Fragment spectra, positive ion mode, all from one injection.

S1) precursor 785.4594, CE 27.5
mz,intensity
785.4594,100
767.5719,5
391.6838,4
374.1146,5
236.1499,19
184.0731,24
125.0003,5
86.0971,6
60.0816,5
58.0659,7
Small ions: 86.0971 C5H12N+.

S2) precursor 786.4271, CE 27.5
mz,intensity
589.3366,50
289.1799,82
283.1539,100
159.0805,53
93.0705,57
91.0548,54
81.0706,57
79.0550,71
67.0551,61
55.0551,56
C39H64NO15+; most likely C39H60O15 as [M+NH4]+. No structure assigned.
Peak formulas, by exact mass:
- 55.0551 = C4H7+
- 67.0551 = C5H7+
- 79.0550 = C6H7+
- 81.0706 = C6H9+
- 91.0548 = C7H7+
- 93.0705 = C7H9+
- 159.0805 = C11H11O+
- 283.1539 = C15H23O5+
- 289.1799 = C18H25O3+
- 589.3366 = C33H49O9+

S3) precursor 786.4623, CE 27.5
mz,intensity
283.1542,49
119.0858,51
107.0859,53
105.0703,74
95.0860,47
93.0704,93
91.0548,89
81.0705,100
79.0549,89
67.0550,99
Small ions: 119.0858 C9H11+, 107.0859 C8H11+, 105.0703 C8H9+, 95.0860 C7H11+, 93.0704 C7H9+, 91.0548 C7H7+, 81.0705 C6H9+, 79.0549 C6H7+. Often a marker: 91.0548 (benzyl or tropylium); isomers are possible.

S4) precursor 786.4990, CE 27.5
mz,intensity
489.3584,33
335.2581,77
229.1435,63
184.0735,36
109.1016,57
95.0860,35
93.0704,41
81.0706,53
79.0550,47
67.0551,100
Small ions: 109.1016 C8H13+, 95.0860 C7H11+, 93.0704 C7H9+, 81.0706 C6H9+, 79.0550 C6H7+.

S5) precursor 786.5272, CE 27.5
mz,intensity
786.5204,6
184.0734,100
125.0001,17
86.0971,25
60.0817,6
Probably PC 34:4;O2, C42H76NO10P, as [M+H]+.
Peak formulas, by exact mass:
- 60.0817 = C3H10N+
- 86.0971 = C5H12N+
- 125.0001 = C2H6O4P+
- 184.0734 = C5H15NO4P+

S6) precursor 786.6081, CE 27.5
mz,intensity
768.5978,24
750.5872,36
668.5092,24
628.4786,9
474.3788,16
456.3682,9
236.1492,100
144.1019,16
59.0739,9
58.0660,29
Mass differences fit H2O to 768.5978, 2 H2O to 750.5872. Small ions: 144.1019 C7H14NO2+.

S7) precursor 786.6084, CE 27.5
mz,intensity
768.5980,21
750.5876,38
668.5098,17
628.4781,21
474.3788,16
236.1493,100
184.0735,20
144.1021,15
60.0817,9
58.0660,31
Mass differences fit H2O to 768.5980, 2 H2O to 750.5876. Small ions: 144.1021 C7H14NO2+.

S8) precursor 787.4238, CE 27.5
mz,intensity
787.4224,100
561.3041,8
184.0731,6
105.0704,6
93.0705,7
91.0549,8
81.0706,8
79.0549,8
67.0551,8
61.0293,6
Small ions: 105.0704 C8H9+, 93.0705 C7H9+, 91.0549 C7H7+, 81.0706 C6H9+, 79.0549 C6H7+. Often a marker: 91.0549 (benzyl or tropylium); isomers are possible.

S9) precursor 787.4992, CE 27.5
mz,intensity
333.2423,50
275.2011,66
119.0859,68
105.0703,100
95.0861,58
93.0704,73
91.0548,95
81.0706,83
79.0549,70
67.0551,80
Small ions: 119.0859 C9H11+, 105.0703 C8H9+, 95.0861 C7H11+, 93.0704 C7H9+, 91.0548 C7H7+, 81.0706 C6H9+, 79.0549 C6H7+. Often a marker: 91.0548 (benzyl or tropylium); isomers are possible.

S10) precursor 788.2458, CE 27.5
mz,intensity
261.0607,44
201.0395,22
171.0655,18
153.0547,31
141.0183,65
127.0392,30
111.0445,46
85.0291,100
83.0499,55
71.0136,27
C30H46NO23+; most likely C30H42O23 as [M+NH4]+. No structure assigned.
Peak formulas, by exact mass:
- 71.0136 = C3H3O2+
- 83.0499 = C5H7O+
- 85.0291 = C4H5O2+
- 111.0445 = C6H7O2+
- 127.0392 = C6H7O3+
- 141.0183 = C6H5O4+
- 153.0547 = C8H9O3+
- 171.0655 = C8H11O4+
- 201.0395 = C8H9O6+
- 261.0607 = C10H13O8+

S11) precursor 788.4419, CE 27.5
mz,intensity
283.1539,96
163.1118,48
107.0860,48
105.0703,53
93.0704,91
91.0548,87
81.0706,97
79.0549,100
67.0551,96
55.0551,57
Small ions: 163.1118 C11H15O+, 107.0860 C8H11+, 105.0703 C8H9+, 93.0704 C7H9+, 91.0548 C7H7+, 81.0706 C6H9+, 79.0549 C6H7+. Often a marker: 91.0548 (benzyl or tropylium); isomers are possible.

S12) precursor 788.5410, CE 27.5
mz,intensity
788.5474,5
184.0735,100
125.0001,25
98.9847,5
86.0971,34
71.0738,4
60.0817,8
Probably PS 36:2, C42H78NO10P, as [M+H]+.
Peak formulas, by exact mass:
- 60.0817 = C3H10N+
- 86.0971 = C5H12N+
- 98.9847 = H4O4P+
- 125.0001 = C2H6O4P+
- 184.0735 = C5H15NO4P+
- 788.5474 = C42H79NO10P+ (precursor)

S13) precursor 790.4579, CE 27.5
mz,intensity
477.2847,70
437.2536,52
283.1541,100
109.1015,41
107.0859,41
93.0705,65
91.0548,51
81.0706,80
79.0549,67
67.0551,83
Best ion formula, uncertain: C39H68NO15+.
Peak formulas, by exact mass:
- 67.0551 = C5H7+
- 79.0549 = C6H7+
- 81.0706 = C6H9+
- 91.0548 = C7H7+
- 93.0705 = C7H9+
- 107.0859 = C8H11+
- 109.1015 = C8H13+
- 283.1541 = C15H23O5+
- 437.2536 = C24H37O7+
- 477.2847 = C27H41O7+

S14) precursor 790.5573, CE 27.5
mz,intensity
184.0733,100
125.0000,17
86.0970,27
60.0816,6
A weak lead: PC 34:2;O2, C42H80NO10P, [M+H]+.
Peak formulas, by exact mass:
- 60.0816 = C3H10N+
- 86.0970 = C5H12N+
- 125.0000 = C2H6O4P+
- 184.0733 = C5H15NO4P+

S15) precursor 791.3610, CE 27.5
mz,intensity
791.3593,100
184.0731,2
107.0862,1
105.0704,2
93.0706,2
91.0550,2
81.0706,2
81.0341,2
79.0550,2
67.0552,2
Small ions: 107.0862 C8H11+, 105.0704 C8H9+, 93.0706 C7H9+, 91.0550 C7H7+, 81.0706 C6H9+, 81.0341 C5H5O+, 79.0550 C6H7+. Often a marker: 91.0550 (benzyl or tropylium); isomers are possible.

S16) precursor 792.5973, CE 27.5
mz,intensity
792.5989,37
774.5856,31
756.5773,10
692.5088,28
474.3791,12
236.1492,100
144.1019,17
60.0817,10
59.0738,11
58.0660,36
Small ions: 144.1019 C7H14NO2+.

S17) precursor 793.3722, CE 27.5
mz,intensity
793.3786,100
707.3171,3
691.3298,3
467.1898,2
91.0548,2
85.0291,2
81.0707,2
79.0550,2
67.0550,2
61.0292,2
Small ions: 91.0548 C7H7+, 85.0291 C4H5O2+, 81.0707 C6H9+, 67.0550 C5H7+. Often a marker: 91.0548 (benzyl or tropylium); isomers are possible.

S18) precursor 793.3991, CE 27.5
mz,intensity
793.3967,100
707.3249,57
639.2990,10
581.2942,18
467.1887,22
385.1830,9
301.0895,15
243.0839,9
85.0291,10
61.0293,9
Small ions: 85.0291 C4H5O2+.

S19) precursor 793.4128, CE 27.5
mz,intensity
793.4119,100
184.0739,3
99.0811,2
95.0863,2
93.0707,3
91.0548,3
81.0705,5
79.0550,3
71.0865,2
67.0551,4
Small ions: 99.0811 C6H11O+, 95.0863 C7H11+, 91.0548 C7H7+, 81.0705 C6H9+, 79.0550 C6H7+. Often a marker: 91.0548 (benzyl or tropylium); isomers are possible.

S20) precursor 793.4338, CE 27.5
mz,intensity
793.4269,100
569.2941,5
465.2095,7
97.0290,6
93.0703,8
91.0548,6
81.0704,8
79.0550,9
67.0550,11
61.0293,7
Small ions: 97.0290 C5H5O2+, 93.0703 C7H9+, 91.0548 C7H7+, 81.0704 C6H9+. Often a marker: 91.0548 (benzyl or tropylium); isomers are possible.

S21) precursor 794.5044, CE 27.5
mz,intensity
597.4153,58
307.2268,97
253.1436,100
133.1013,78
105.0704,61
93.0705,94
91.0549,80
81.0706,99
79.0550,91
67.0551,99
Small ions: 133.1013 C10H13+, 105.0704 C8H9+, 93.0705 C7H9+, 91.0549 C7H7+, 81.0706 C6H9+, 79.0550 C6H7+. Often a marker: 91.0549 (benzyl or tropylium); isomers are possible.

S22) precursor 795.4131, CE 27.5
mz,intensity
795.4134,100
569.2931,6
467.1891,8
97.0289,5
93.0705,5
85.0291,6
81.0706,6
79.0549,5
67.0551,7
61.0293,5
Small ions: 97.0289 C5H5O2+, 93.0705 C7H9+, 85.0291 C4H5O2+, 81.0706 C6H9+, 79.0549 C6H7+.

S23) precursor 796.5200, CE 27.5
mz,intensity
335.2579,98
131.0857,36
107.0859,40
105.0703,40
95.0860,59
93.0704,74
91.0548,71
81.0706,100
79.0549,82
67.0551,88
Small ions: 131.0857 C10H11+, 107.0859 C8H11+, 105.0703 C8H9+, 95.0860 C7H11+, 93.0704 C7H9+, 91.0548 C7H7+, 81.0706 C6H9+, 79.0549 C6H7+. Often a marker: 91.0548 (benzyl or tropylium); isomers are possible.

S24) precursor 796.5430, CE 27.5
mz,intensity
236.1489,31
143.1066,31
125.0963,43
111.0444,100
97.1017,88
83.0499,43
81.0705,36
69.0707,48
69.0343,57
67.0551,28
Small ions: 143.1066 C8H15O2+, 125.0963 C8H13O+, 111.0444 C6H7O2+, 97.1017 C7H13+, 83.0499 C5H7O+, 81.0705 C6H9+.

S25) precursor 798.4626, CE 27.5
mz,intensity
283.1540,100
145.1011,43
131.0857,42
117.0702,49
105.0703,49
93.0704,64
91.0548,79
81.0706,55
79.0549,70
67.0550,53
C41H68NO14+; most likely C41H64O14 as [M+NH4]+. No structure assigned.
Peak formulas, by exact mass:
- 67.0550 = C5H7+
- 79.0549 = C6H7+
- 81.0706 = C6H9+
- 91.0548 = C7H7+
- 93.0704 = C7H9+
- 105.0703 = C8H9+
- 117.0702 = C9H9+
- 131.0857 = C10H11+
- 145.1011 = C11H13+
- 283.1540 = C15H23O5+

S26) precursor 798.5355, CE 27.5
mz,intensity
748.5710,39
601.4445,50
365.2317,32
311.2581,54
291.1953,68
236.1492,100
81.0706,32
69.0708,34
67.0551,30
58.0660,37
Small ions: 81.0706 C6H9+.

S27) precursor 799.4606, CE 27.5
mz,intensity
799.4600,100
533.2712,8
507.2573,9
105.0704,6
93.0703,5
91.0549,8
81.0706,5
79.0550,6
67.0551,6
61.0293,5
Small ions: 105.0704 C8H9+, 93.0703 C7H9+, 91.0549 C7H7+, 81.0706 C6H9+, 79.0550 C6H7+. Often a marker: 91.0549 (benzyl or tropylium); isomers are possible.

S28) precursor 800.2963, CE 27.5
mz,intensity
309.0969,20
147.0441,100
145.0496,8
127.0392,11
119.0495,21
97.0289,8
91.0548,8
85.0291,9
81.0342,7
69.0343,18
C36H50NO19+; most likely C36H46O19 as [M+NH4]+. No structure assigned.
Peak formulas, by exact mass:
- 69.0343 = C4H5O+
- 81.0342 = C5H5O+
- 85.0291 = C4H5O2+
- 91.0548 = C7H7+
- 97.0289 = C5H5O2+
- 119.0495 = C8H7O+
- 127.0392 = C6H7O3+
- 145.0496 = C6H9O4+
- 147.0441 = C9H7O2+
- 309.0969 = C15H17O7+

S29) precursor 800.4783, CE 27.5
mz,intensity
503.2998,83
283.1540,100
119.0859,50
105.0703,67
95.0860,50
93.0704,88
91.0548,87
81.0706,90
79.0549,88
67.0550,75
C41H70NO14+; most likely C41H66O14 as [M+NH4]+. No structure assigned.
Peak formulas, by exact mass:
- 67.0550 = C5H7+
- 79.0549 = C6H7+
- 81.0706 = C6H9+
- 91.0548 = C7H7+
- 93.0704 = C7H9+
- 95.0860 = C7H11+
- 105.0703 = C8H9+
- 119.0859 = C9H11+
- 283.1540 = C15H23O5+

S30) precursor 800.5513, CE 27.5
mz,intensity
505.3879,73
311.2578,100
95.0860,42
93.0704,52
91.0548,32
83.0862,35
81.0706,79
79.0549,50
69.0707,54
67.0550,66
Small ions: 95.0860 C7H11+, 93.0704 C7H9+, 91.0548 C7H7+, 83.0862 C6H11+, 81.0706 C6H9+, 79.0549 C6H7+. Often a marker: 91.0548 (benzyl or tropylium); isomers are possible.

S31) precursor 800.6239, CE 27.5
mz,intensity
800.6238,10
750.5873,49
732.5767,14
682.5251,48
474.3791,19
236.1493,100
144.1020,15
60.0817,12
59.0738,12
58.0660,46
Small ions: 144.1020 C7H14NO2+.

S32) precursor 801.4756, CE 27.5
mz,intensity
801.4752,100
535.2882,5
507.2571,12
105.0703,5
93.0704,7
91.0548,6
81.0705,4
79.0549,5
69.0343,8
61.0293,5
Small ions: 105.0703 C8H9+, 93.0704 C7H9+, 91.0548 C7H7+, 81.0705 C6H9+, 79.0549 C6H7+. Often a marker: 91.0548 (benzyl or tropylium); isomers are possible.

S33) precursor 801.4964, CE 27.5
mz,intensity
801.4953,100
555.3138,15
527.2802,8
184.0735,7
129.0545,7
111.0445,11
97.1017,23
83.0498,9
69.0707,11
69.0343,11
Small ions: 129.0545 C6H9O3+, 111.0445 C6H7O2+, 97.1017 C7H13+, 83.0498 C5H7O+.

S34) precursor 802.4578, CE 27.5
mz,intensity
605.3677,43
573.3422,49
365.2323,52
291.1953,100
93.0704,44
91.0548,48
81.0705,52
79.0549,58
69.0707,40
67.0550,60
Small ions: 93.0704 C7H9+, 91.0548 C7H7+, 81.0705 C6H9+, 79.0549 C6H7+. Often a marker: 91.0548 (benzyl or tropylium); isomers are possible.

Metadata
Species named by the depositors: Lygodium japonicum
Instrument: Q Exactive
Title: Reference metabolome of Lygodium japonicum, several tissues, redundant spectra removed
